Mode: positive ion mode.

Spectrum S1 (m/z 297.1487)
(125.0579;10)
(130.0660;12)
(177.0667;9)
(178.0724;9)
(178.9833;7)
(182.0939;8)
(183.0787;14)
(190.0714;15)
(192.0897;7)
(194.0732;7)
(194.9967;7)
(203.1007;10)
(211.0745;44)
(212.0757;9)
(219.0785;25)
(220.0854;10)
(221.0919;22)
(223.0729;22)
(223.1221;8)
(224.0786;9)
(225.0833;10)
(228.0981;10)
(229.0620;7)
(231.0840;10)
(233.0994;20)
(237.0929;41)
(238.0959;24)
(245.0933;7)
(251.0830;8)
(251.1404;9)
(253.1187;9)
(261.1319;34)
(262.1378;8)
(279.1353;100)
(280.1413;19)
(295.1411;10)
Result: The ion is C19H21O3+. A better scan would help confirm this. Retention 3.0 min.

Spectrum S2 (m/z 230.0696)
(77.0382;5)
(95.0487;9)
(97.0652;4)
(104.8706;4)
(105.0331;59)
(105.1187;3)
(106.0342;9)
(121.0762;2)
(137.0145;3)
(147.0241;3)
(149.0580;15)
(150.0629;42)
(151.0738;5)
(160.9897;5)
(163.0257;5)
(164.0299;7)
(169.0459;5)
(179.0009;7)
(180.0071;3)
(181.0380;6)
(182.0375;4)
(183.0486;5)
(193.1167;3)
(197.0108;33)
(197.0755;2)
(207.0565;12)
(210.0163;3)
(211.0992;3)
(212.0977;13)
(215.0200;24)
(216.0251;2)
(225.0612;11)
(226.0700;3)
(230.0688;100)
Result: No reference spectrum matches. Formula: undetermined. Fragments with one fitting formula: 97.0652 C6H9O+, 77.0382 C6H5+. Retention 3.1 min.

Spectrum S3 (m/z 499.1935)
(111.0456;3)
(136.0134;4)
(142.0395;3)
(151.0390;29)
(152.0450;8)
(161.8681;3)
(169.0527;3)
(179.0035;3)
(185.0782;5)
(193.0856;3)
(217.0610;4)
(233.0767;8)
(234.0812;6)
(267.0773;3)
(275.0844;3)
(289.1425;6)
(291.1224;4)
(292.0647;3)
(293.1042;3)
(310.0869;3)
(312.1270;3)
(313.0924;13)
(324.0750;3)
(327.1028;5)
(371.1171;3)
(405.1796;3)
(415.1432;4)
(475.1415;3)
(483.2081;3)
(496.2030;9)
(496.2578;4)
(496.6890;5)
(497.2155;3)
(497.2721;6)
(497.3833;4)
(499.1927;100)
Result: C25H32NaO9+; most likely C25H32O9 as [M+Na]+. No structure assigned. Another ion of the same compound would help confirm this. Retention 3.2 min.
Assigned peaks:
  499.1927: C25H32NaO9+ (precursor)
  313.0924: C14H17O8+
  291.1224: C16H19O5+
  289.1425: C17H21O4+
  233.0767: C11H14NaO4+
  217.0610: C14H10NaO+
  193.0856: C11H13O3+
  185.0782: C7H14NaO4+
  151.0390: C8H7O3+
  142.0395: C8H7NaO+•

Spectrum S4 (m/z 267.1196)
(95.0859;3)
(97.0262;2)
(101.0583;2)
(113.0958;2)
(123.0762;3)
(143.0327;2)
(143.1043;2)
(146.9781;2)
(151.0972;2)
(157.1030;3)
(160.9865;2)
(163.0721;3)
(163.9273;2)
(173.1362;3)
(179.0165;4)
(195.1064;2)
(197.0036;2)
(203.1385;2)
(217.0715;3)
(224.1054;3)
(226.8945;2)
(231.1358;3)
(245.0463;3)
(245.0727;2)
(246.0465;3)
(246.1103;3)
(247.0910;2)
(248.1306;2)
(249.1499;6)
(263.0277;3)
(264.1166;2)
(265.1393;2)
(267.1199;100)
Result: Tentative composition C12H20NaO5+. A better scan would help confirm this. Retention 3.2 min.

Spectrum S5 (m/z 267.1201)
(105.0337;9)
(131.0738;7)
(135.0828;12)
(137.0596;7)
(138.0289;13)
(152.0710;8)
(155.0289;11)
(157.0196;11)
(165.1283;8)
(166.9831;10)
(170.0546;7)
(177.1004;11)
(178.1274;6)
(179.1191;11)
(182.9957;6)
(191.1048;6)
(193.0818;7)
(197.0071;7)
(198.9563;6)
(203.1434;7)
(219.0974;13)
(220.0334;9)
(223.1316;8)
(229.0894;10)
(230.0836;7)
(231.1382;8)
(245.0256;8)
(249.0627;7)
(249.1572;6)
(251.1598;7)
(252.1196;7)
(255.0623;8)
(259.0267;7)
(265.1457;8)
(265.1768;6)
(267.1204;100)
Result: Tentative composition C12H20NaO5+. A better scan would help confirm this. Retention 3.2 min.

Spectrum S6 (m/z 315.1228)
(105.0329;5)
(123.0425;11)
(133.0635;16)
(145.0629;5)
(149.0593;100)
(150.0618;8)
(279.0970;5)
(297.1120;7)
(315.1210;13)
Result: [M+H]+ of C18H18O5, probably Diethylene glycol dibenzoate, O=C(OCCOCCOC(=O)c1ccccc1)c1ccccc1. A better scan would help confirm this. Retention 3.2 min.
Possible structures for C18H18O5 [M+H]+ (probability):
  Diethylene glycol dibenzoate, O=C(OCCOCCOC(=O)c1ccccc1)c1ccccc1: 83%
  not listed: 17%
Assigned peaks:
  315.1210: C18H19O5+ (precursor)
  297.1120: C18H17O4+ (loss of H2O)
  149.0593: C9H9O2+
  133.0635: C9H9O+
  105.0329: C7H5O+ benzoyl

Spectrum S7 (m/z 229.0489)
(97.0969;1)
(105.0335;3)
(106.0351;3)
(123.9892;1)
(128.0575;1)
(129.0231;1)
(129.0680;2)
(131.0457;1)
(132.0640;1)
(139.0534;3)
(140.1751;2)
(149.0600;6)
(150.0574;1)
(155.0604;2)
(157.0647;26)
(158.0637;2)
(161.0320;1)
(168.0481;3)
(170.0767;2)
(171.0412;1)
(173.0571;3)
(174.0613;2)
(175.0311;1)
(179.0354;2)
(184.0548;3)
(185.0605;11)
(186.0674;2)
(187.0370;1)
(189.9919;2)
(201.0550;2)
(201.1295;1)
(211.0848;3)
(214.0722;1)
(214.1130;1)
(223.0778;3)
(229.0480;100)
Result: C13H9O4+; most likely C13H8O4 as [M+H]+. No structure assigned. Retention 3.3 min.
Possible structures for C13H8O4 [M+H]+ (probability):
  Urolithin, O=c1oc2cc(O)ccc2c2ccc(O)cc12: 26%
  4-methylpyrano[3,2-g]chromene-2,6-dione, Cc1cc(=O)oc2cc3occc(=O)c3cc12: 11%
  4-methylpyrano[2,3-f]chromene-2,10-dione, Cc1cc(=O)oc2c1ccc1occc(=O)c12: 10%
  not listed: 53%
Assigned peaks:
  229.0480: C13H9O4+ (precursor)
  201.0550: C12H9O3+ (loss of CO)
  157.0647: C11H9O+ (loss of C2O3)
  139.0534: C11H7+ (loss of C2H2O4)
  105.0335: C7H5O+

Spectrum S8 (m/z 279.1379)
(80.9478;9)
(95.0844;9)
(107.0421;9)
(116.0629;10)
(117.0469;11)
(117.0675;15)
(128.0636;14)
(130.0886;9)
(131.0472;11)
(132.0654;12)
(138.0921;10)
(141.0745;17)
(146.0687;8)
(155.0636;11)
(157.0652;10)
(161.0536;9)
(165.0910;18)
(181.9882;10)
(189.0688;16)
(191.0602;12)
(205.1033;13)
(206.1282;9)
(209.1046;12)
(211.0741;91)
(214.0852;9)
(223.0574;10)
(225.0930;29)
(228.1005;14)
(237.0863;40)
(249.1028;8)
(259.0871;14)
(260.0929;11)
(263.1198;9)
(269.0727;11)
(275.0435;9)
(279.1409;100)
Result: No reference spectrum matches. Formula: undetermined. Precursor loses C5H8 to 211.0741. Fragments with one fitting formula: 132.0654 C5H10NO3+. Retention 3.3 min.

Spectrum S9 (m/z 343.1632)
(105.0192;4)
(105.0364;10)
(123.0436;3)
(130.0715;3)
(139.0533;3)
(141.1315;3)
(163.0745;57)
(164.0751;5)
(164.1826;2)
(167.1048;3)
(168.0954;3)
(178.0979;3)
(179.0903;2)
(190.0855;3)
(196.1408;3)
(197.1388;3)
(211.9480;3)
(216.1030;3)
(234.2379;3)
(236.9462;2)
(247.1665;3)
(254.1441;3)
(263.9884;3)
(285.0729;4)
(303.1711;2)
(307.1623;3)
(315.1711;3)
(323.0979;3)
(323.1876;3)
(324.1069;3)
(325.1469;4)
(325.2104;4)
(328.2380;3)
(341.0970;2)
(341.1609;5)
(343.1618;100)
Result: Tentative composition C17H24N2NaO4+. A better scan would help confirm this. Retention 3.3 min.
Assigned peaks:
  343.1618: C17H24N2NaO4+ (precursor)
  303.1711: C17H23N2O3+ (loss of HNaO)
  247.1665: C14H24NaO2+ (loss of C3N2O2)
  190.0855: C11H12NO2+
  167.1048: C8H16NaO2+
  163.0745: C10H11O2+
  139.0533: C11H7+
  123.0436: C7H7O2+

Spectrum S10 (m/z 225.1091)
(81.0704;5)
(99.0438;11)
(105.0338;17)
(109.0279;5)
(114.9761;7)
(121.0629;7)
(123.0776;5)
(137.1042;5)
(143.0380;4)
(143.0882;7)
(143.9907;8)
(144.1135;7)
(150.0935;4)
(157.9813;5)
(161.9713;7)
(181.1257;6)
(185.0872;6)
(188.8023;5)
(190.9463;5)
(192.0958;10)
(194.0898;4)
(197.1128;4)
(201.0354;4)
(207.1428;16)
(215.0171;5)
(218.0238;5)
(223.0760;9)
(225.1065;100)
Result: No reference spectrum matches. Formula: undetermined. Precursor loses CO to 197.1128. Fragments with one fitting formula: 81.0704 C6H9+. Retention 3.4 min.

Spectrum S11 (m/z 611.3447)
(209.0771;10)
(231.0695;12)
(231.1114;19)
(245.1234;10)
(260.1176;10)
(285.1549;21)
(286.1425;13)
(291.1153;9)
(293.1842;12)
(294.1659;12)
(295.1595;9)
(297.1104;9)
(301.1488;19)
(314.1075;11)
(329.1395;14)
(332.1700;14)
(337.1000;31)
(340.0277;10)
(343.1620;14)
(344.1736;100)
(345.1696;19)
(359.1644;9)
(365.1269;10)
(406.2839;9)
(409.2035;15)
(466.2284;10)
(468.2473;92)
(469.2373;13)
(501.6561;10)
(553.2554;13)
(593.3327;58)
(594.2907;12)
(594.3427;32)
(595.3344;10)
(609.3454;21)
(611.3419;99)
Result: C33H47N4O7+; most likely C33H46N4O7 as [M+H]+. No structure assigned. Class: Tetrapyrroles and derivatives. A better scan would help confirm this. Retention 3.4 min.
Assigned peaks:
  611.3419: C33H47N4O7+ (precursor)
  594.3427: C33H46N4O6+•
  593.3327: C33H45N4O6+ (loss of H2O)
  469.2373: C31H33O4+
  468.2473: C26H34N3O5+
  406.2839: C26H36N3O+
  359.1644: C24H23O3+
  344.1736: C22H22N3O+
  337.1000: C15H17N2O7+
  332.1700: C15H26NO7+
  314.1075: C25H14+•
  301.1488: C12H21N4O5+
  297.1104: C18H17O4+
  295.1595: C10H23N4O6+
  294.1659: C11H24N3O6+
  293.1842: C16H25N2O3+
  291.1153: C23H15+
  286.1425: C17H20NO3+
  285.1549: C12H21N4O4+
  260.1176: C17H14N3+
  245.1234: C9H17N4O4+
  231.1114: C13H15N2O2+
  209.0771: C6H13N2O6+

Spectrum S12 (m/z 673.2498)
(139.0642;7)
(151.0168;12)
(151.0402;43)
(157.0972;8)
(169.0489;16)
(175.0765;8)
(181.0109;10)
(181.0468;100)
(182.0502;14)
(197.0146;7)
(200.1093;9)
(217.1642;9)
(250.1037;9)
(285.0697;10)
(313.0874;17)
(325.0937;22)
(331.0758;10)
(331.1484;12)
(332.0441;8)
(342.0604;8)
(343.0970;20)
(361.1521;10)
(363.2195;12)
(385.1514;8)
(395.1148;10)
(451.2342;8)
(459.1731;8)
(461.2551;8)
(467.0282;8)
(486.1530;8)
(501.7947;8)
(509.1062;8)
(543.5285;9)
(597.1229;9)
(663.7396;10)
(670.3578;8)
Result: Tentative composition C34H41O14+. A better scan would help confirm this. Retention 3.4 min.

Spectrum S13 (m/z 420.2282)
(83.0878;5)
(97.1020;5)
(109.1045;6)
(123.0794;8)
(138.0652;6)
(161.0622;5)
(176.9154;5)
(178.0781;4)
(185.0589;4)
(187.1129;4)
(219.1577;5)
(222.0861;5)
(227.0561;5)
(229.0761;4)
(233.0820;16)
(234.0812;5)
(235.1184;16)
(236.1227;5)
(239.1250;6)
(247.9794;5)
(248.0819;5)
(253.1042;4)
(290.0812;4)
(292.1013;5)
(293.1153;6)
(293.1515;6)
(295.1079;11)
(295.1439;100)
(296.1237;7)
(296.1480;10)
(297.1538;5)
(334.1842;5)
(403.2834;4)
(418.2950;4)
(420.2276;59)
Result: C25H30N3O3+; most likely C25H29N3O3 as [M+H]+. No structure assigned. Retention 3.4 min.
Assigned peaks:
  420.2276: C25H30N3O3+ (precursor)
  295.1439: C18H19N2O2+
  295.1079: C17H15N2O3+
  293.1153: C19H17O3+
  290.0812: C18H12NO3+
  248.0819: C15H10N3O+
  235.1184: C13H17NO3+•
  233.0820: C16H11NO+•
  229.0761: C16H9N2+
  222.0861: C10H12N3O3+
  185.0589: C12H9O2+
  138.0652: C6H8N3O+
  123.0794: C8H11O+

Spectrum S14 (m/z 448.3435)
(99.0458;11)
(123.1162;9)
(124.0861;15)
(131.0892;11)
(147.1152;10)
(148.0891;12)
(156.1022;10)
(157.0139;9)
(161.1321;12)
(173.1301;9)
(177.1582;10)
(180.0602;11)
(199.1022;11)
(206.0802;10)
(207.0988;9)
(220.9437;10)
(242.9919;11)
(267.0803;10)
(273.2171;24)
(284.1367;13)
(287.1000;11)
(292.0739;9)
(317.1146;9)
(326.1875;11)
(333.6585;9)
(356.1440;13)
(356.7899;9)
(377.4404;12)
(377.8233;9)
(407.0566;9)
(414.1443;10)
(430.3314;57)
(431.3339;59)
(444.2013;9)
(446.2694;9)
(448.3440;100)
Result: The ion is C27H46NO4+. A better scan would help confirm this. Much of the strong signal is not assigned to this ion. Retention 3.4 min.

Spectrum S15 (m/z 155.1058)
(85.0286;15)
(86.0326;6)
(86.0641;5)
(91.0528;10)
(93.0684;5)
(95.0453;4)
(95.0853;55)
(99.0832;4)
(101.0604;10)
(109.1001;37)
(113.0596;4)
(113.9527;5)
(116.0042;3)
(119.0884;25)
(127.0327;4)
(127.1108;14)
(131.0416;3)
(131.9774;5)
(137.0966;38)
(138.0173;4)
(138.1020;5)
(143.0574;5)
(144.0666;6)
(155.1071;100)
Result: C9H15O2+; most likely C9H14O2 as [M+H]+. No structure assigned. Class: Lactones. A better scan would help confirm this. Retention 3.4 min.
Possible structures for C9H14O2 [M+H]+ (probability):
  Octahydrocoumarin, trans-(-)-, O=C1CCC2CCCCC2O1: 30%
  5-pent-1-enyloxolan-2-one, CCCC=CC1CCC(=O)O1: 16%
  5-(3-methylbut-1-enyl)oxolan-2-one, CC(C)C=CC1CCC(=O)O1: 4%
  5-(2,2-dimethylcyclopropyl)oxolan-2-one, CC1(C)CC1C1CCC(=O)O1: 3%
  not listed: 47%
Assigned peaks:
  155.1071: C9H15O2+ (precursor)
  137.0966: C9H13O+ (loss of H2O)
  127.1108: C8H15O+ (loss of CO)
  113.0596: C6H9O2+ (loss of C3H6)
  109.1001: C8H13+ (loss of CH2O2)
  101.0604: C5H9O2+ (loss of C4H6)
  95.0853: C7H11+ (loss of C2H4O2)
  85.0286: C4H5O2+ (loss of C5H10)

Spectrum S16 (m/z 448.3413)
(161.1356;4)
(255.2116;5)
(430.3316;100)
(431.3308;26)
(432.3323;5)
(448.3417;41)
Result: The ion is C27H46NO4+. Class: Steroids and steroid derivatives. A better scan would help confirm this. Retention 3.4 min.
Assigned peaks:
  448.3417: C27H46NO4+ (precursor)
  430.3316: C27H44NO3+ (loss of H2O)
  255.2116: C19H27+

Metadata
Sample origin: Homo sapiens
Instrument: maXis
Study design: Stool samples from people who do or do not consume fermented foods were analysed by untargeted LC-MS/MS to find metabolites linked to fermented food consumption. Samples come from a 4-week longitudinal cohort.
Run details: material: feces
Project: Danone fermentation study
MassIVE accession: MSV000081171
